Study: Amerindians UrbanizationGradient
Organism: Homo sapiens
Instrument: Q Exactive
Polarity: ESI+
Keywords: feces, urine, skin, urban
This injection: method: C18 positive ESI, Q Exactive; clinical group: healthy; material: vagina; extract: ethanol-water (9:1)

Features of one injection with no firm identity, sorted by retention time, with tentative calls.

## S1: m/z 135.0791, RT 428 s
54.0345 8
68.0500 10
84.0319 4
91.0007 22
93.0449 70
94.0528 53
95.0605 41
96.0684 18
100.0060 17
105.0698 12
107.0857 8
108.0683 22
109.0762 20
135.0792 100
Precursor loses HCN to 108.0683, CH2O to 105.0698. Low-mass fragments fit 107.0857 C8H11+, 105.0698 C8H9+, 95.0605 C5H7N2+, 93.0449 C5H5N2+, 68.0500 C4H6N+.

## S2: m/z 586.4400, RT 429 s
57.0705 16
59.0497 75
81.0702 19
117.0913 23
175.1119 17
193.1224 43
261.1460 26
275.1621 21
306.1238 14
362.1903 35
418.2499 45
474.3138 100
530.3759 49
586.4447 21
Ion formula probably C36H61NO3P+. This scan alone may not settle the call. (p = 0.61).
Fragment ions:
- 57.0705 C4H9+
- 81.0702 C6H9+
- 306.1238 C16H21NO3P+
- 362.1903 C20H29NO3P+
- 418.2499 C24H37NO3P+
- 474.3138 C28H45NO3P+
- 530.3759 C32H53NO3P+
- 586.4447 precursor

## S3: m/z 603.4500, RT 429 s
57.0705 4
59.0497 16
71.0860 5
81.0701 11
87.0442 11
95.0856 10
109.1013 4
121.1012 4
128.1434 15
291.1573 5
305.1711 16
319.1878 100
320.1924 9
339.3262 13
Low-mass fragments fit 128.1434 C8H18N+, 95.0856 C7H11+, 87.0442 C4H7O2+, 81.0701 C6H9+, 59.0497 C3H7O+.

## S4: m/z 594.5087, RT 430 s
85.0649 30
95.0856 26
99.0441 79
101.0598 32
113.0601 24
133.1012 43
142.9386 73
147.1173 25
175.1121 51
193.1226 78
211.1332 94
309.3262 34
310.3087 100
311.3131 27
Ion formula probably C36H68NO5+. This scan alone may not settle the call. (p = 0.63).
Fragment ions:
- 85.0649 C5H9O+
- 95.0856 C7H11+
- 99.0441 C5H7O2+
- 101.0598 C5H9O2+
- 113.0601 C6H9O2+
- 147.1173 C11H15+
- 175.1121 C12H15O+
- 193.1226 C12H17O2+
- 211.1332 C12H19O3+

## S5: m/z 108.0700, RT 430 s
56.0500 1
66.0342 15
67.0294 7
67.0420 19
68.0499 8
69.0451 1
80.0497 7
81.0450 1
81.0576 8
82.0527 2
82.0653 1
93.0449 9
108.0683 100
Low-mass fragments fit 93.0449 C5H5N2+, 81.0450 C4H5N2+, 80.0497 C5H6N+, 68.0499 C4H6N+, 67.0294 C3H3N2+, 66.0342 C4H4N+.

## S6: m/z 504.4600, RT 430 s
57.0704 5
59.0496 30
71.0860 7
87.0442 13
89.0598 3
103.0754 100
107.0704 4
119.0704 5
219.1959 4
Formula candidates: C29H62NO5+, score 0.53. If right, neutral C29H58O5, [M+NH4]+. If C29H62NO5+: fragment formulas: 119.0704 C5H11O3+, 103.0754 C5H11O2+, 87.0442 C4H7O2+, 71.0860 C5H11+, 59.0496 C3H7O+, 57.0704 C4H9+.

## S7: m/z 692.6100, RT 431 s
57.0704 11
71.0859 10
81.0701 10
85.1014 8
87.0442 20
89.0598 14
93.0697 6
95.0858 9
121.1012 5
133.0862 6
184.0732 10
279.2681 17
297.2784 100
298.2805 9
Low-mass fragments fit 95.0858 C7H11+, 93.0697 C7H9+, 89.0598 C4H9O2+, 87.0442 C4H7O2+, 85.1014 C6H13+, 81.0701 C6H9+, 71.0859 C5H11+, 57.0704 C4H9+. Formula candidates: C43H83NO3P+, score 0.10.

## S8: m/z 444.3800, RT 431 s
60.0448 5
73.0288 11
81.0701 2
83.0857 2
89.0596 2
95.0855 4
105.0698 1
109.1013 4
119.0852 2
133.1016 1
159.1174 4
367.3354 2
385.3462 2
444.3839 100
Low-mass fragments fit 159.1174 C12H15+, 119.0852 C9H11+, 109.1013 C8H13+, 105.0698 C8H9+, 95.0855 C7H11+, 89.0596 C4H9O2+, 83.0857 C6H11+, 81.0701 C6H9+, 73.0288 C3H5O2+, 60.0448 C2H6NO+.

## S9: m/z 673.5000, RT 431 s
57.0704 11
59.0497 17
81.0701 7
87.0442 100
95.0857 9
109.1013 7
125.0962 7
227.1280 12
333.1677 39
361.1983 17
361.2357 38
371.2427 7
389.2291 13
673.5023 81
Low-mass fragments fit 109.1013 C8H13+, 95.0857 C7H11+, 87.0442 C4H7O2+, 81.0701 C6H9+, 59.0497 C3H7O+, 57.0704 C4H9+. Formula candidates: C39H70NaO7+, score 0.12.

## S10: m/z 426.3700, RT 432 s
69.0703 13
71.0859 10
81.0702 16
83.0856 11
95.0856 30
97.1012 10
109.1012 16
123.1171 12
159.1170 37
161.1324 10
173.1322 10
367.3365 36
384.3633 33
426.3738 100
Ion formula probably C29H48NO+. Likely class: Steroids and steroid derivatives. (p = 0.76).
Fragment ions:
- 69.0703 C5H9+
- 71.0859 C5H11+
- 81.0702 C6H9+
- 83.0856 C6H11+
- 95.0856 C7H11+
- 97.1012 C7H13+
- 109.1012 C8H13+
- 123.1171 C9H15+
- 159.1170 C12H15+
- 161.1324 C12H17+
- 173.1322 C13H17+
- 367.3365 C27H43+
- 384.3633 C27H46N+
- 426.3738 precursor
Candidates, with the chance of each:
- CC(=O)NC1CCC2(C)C(=CC=C3C2CCC2(C)C3CCC2C(C)CCCC(C)C)C1 as [M+H]+: 7%
- CC(=O)NC1CC2C3CCC(C(C)CCCC(C)C)C3(C)CCC2C2(C)CCC(O)CC12O as [M+H-2H2O]+: 4%
- none of these: 89%

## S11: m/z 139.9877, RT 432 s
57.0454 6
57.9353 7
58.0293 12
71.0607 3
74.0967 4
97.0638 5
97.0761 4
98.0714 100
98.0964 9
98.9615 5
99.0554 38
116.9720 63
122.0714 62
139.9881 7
Reads as inorganic or metal-containing ion. This scan alone may not settle the call. (p = 0.78)

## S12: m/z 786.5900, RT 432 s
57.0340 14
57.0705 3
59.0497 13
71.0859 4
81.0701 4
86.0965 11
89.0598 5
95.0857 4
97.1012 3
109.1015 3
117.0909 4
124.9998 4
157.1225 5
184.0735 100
Low-mass fragments fit 89.0598 C4H9O2+, 86.0965 C5H12N+, 59.0497 C3H7O+, 57.0340 C3H5O+.

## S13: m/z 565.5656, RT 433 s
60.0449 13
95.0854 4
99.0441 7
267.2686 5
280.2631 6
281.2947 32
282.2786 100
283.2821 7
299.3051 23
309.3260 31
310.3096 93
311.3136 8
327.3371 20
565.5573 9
[M+H]+ of C36H72N2O2; probably N-[2-(hexadecanoylamino)ethyl]octadecanamide, CCCCCCCCCCCCCCCCCC(=O)NCCNC(=O)CCCCCCCCCCCCCCC or a near isomer. Likely class: Fatty Acyls. (p = 0.72).
Fragment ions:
- 60.0449 C2H6NO+
- 99.0441 C5H7O2+
- 267.2686 C18H35O+
- 280.2631 C18H34NO+
- 281.2947 C18H37N2+
- 282.2786 C18H36NO+
- 299.3051 C18H39N2O+
- 309.3260 C20H41N2+
- 310.3096 C20H40NO+
- 327.3371 C20H43N2O+
Candidates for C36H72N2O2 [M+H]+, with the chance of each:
- N-[2-(hexadecanoylamino)ethyl]octadecanamide, CCCCCCCCCCCCCCCCCC(=O)NCCNC(=O)CCCCCCCCCCCCCCC: 72%
- none of these: 28%

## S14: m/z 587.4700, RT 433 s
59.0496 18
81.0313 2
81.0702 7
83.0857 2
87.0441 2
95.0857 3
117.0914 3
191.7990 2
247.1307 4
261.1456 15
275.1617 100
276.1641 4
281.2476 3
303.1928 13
Low-mass fragments fit 81.0702 C6H9+, 59.0496 C3H7O+.

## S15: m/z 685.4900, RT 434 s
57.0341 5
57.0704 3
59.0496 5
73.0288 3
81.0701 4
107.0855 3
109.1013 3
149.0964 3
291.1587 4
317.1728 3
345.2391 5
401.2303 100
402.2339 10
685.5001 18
Low-mass fragments fit 59.0496 C3H7O+. Formula candidates: C37H70N2O7P+, score 0.10.
